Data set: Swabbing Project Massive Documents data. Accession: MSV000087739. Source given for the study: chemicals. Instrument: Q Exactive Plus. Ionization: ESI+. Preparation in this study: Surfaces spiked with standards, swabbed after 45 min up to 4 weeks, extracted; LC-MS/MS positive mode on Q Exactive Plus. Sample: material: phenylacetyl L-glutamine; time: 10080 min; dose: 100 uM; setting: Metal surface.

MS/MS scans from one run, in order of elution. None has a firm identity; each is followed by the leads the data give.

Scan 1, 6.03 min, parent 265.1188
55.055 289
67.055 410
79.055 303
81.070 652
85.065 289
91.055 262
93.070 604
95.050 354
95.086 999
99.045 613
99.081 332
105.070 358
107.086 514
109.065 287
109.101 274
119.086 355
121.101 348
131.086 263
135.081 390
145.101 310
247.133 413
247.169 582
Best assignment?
Ion formula probably C13H17N2O4+. A better scan would help confirm this. Estimated probability 0.85.
Peak formulas, by exact mass: 55.055 C4H7+; 67.055 C5H7+; 79.055 C6H7+; 81.070 C6H9+; 85.065 C5H9O+; 91.055 C7H7+; 93.070 C7H9+; 95.050 C6H7O+; 95.086 C7H11+; 99.045 C5H7O2+; 99.081 C6H11O+; 105.070 C8H9+; 107.086 C8H11+; 109.065 C7H9O+; 109.101 C8H13+; 119.086 C9H11+; 121.101 C9H13+; 131.086 C10H11+; 135.081 C9H11O+; 145.101 C11H13+
Structure candidates for C13H16N2O4 [M+H]+, most likely first: 18% Phenylacetylglutamine, NC(=O)CCC(NC(=O)Cc1ccccc1)C(=O)O; 82% other

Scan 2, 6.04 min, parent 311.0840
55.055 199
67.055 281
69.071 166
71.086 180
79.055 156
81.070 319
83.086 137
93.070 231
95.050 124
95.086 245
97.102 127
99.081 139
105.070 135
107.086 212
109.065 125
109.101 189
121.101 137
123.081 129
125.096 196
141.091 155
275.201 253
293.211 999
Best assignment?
By mass alone: 109.101 C8H13+, 107.086 C8H11+, 105.070 C8H9+, 97.102 C7H13+, 95.086 C7H11+, 93.070 C7H9+, 83.086 C6H11+, 81.070 C6H9+, 79.055 C6H7+, 71.086 C5H11+, 69.071 C5H9+, 67.055 C5H7+, 55.055 C4H7+.

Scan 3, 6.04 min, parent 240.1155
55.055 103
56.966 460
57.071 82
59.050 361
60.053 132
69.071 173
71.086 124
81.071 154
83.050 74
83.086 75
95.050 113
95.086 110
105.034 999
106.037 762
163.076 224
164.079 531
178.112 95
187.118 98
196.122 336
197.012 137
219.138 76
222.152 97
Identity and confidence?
By mass alone: 95.086 C7H11+, 83.086 C6H11+, 83.050 C5H7O+, 81.071 C6H9+, 71.086 C5H11+, 69.071 C5H9+, 59.050 C3H7O+, 57.071 C4H9+, 55.055 C4H7+.

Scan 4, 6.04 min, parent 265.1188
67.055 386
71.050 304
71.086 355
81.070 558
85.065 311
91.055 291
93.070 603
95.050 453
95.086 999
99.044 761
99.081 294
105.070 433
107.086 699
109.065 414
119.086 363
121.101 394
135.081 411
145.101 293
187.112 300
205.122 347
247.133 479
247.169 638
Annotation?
Ion formula probably C13H17N2O4+. A better scan would help confirm this. Estimated probability 0.85.
Peak formulas, by exact mass: 67.055 C5H7+; 71.050 C4H7O+; 71.086 C5H11+; 81.070 C6H9+; 85.065 C5H9O+; 91.055 C7H7+; 93.070 C7H9+; 95.050 C6H7O+; 95.086 C7H11+; 99.044 C5H7O2+; 99.081 C6H11O+; 105.070 C8H9+; 107.086 C8H11+; 109.065 C7H9O+; 119.086 C9H11+; 121.101 C9H13+; 135.081 C9H11O+; 145.101 C11H13+
Structure candidates for C13H16N2O4 [M+H]+, most likely first: 18% Phenylacetylglutamine, NC(=O)CCC(NC(=O)Cc1ccccc1)C(=O)O; 82% other

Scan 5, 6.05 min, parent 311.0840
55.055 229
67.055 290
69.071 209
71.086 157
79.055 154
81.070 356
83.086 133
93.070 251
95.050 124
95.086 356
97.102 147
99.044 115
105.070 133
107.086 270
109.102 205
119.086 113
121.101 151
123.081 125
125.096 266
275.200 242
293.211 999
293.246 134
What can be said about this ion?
By mass alone: 119.086 C9H11+, 109.102 C8H13+, 107.086 C8H11+, 105.070 C8H9+, 97.102 C7H13+, 95.086 C7H11+, 93.070 C7H9+, 83.086 C6H11+, 81.070 C6H9+, 79.055 C6H7+, 71.086 C5H11+, 69.071 C5H9+, 67.055 C5H7+, 55.055 C4H7+.

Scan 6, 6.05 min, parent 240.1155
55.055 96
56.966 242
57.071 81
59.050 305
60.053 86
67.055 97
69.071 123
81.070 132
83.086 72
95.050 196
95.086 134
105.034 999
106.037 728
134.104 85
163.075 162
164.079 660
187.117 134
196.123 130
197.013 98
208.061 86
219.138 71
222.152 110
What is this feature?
By mass alone: 95.086 C7H11+, 83.086 C6H11+, 81.070 C6H9+, 69.071 C5H9+, 67.055 C5H7+, 59.050 C3H7O+, 57.071 C4H9+, 55.055 C4H7+.

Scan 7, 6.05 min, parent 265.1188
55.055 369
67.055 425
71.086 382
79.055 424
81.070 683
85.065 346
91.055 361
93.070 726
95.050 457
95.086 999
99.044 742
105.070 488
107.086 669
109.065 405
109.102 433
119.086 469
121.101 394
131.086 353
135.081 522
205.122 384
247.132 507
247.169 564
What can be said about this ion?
Ion formula probably C13H17N2O4+. A better scan would help confirm this. Estimated probability 0.85.
Peak formulas, by exact mass: 55.055 C4H7+; 67.055 C5H7+; 71.086 C5H11+; 79.055 C6H7+; 81.070 C6H9+; 85.065 C5H9O+; 91.055 C7H7+; 93.070 C7H9+; 95.050 C6H7O+; 95.086 C7H11+; 99.044 C5H7O2+; 105.070 C8H9+; 107.086 C8H11+; 109.065 C7H9O+; 109.102 C8H13+; 119.086 C9H11+; 121.101 C9H13+; 131.086 C10H11+; 135.081 C9H11O+
Structure candidates for C13H16N2O4 [M+H]+, most likely first: 18% Phenylacetylglutamine, NC(=O)CCC(NC(=O)Cc1ccccc1)C(=O)O; 82% other

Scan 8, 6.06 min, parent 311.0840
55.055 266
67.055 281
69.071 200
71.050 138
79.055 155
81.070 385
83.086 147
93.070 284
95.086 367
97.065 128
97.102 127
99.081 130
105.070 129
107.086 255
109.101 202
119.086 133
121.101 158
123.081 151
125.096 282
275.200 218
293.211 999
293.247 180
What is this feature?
By mass alone: 119.086 C9H11+, 109.101 C8H13+, 107.086 C8H11+, 105.070 C8H9+, 97.102 C7H13+, 95.086 C7H11+, 93.070 C7H9+, 83.086 C6H11+, 81.070 C6H9+, 79.055 C6H7+, 71.050 C4H7O+, 69.071 C5H9+, 67.055 C5H7+, 55.055 C4H7+.

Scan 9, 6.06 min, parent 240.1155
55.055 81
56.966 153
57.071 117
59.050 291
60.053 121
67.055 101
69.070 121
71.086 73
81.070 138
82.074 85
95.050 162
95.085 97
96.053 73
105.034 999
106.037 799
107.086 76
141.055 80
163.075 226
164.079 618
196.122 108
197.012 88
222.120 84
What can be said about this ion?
By mass alone: 107.086 C8H11+, 95.085 C7H11+, 81.070 C6H9+, 71.086 C5H11+, 69.070 C5H9+, 67.055 C5H7+, 59.050 C3H7O+, 57.071 C4H9+, 55.055 C4H7+.

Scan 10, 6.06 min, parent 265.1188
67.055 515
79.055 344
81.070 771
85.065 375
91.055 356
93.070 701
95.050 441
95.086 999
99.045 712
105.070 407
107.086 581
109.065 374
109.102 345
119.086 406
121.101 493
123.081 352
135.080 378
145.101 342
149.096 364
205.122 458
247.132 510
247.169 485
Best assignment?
Ion formula C13H17N2O4+; adduct and structure open. A better scan would help confirm this. Estimated probability 0.93.
Peak formulas, by exact mass: 67.055 C5H7+; 79.055 C6H7+; 81.070 C6H9+; 85.065 C5H9O+; 91.055 C7H7+; 93.070 C7H9+; 95.050 C6H7O+; 95.086 C7H11+; 99.045 C5H7O2+; 105.070 C8H9+; 107.086 C8H11+; 109.065 C7H9O+; 109.102 C8H13+; 119.086 C9H11+; 121.101 C9H13+; 123.081 C8H11O+; 135.080 C9H11O+; 145.101 C11H13+; 149.096 C10H13O+

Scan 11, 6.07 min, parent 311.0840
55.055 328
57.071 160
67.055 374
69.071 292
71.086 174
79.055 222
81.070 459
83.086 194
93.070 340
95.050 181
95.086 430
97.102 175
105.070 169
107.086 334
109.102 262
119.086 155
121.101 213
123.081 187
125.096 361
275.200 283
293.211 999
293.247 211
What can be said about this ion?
By mass alone: 119.086 C9H11+, 109.102 C8H13+, 107.086 C8H11+, 105.070 C8H9+, 97.102 C7H13+, 95.086 C7H11+, 93.070 C7H9+, 83.086 C6H11+, 81.070 C6H9+, 79.055 C6H7+, 71.086 C5H11+, 69.071 C5H9+, 67.055 C5H7+, 57.071 C4H9+, 55.055 C4H7+.

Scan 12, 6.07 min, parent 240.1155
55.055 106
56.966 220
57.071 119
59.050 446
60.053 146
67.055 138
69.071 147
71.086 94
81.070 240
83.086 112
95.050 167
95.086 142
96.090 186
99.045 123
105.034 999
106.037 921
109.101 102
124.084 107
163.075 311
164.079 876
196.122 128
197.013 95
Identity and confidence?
By mass alone: 109.101 C8H13+, 95.086 C7H11+, 95.050 C6H7O+, 83.086 C6H11+, 81.070 C6H9+, 71.086 C5H11+, 69.071 C5H9+, 67.055 C5H7+, 59.050 C3H7O+, 57.071 C4H9+, 55.055 C4H7+.

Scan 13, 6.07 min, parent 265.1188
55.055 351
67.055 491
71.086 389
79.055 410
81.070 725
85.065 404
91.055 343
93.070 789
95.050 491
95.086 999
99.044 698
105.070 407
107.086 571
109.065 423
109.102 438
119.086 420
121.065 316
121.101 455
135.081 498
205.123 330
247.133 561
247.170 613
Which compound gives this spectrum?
Ion formula C13H17N2O4+; adduct and structure open. A better scan would help confirm this. Estimated probability 0.93.
Peak formulas, by exact mass: 55.055 C4H7+; 67.055 C5H7+; 71.086 C5H11+; 79.055 C6H7+; 81.070 C6H9+; 85.065 C5H9O+; 91.055 C7H7+; 93.070 C7H9+; 95.050 C6H7O+; 95.086 C7H11+; 99.044 C5H7O2+; 105.070 C8H9+; 107.086 C8H11+; 109.065 C7H9O+; 109.102 C8H13+; 119.086 C9H11+; 121.065 C8H9O+; 121.101 C9H13+; 135.081 C9H11O+

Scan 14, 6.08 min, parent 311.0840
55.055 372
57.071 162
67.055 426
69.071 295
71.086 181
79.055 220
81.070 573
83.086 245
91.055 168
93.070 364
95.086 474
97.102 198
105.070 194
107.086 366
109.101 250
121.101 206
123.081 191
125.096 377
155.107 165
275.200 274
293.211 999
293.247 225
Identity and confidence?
By mass alone: 109.101 C8H13+, 107.086 C8H11+, 105.070 C8H9+, 97.102 C7H13+, 95.086 C7H11+, 93.070 C7H9+, 91.055 C7H7+, 83.086 C6H11+, 81.070 C6H9+, 79.055 C6H7+, 71.086 C5H11+, 69.071 C5H9+, 67.055 C5H7+, 57.071 C4H9+, 55.055 C4H7+.

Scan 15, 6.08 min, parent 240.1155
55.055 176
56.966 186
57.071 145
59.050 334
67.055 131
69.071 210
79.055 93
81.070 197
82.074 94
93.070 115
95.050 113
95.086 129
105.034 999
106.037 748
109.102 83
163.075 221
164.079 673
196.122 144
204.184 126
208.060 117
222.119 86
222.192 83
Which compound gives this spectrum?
By mass alone: 109.102 C8H13+, 95.086 C7H11+, 93.070 C7H9+, 81.070 C6H9+, 79.055 C6H7+, 69.071 C5H9+, 67.055 C5H7+, 59.050 C3H7O+, 57.071 C4H9+, 55.055 C4H7+.
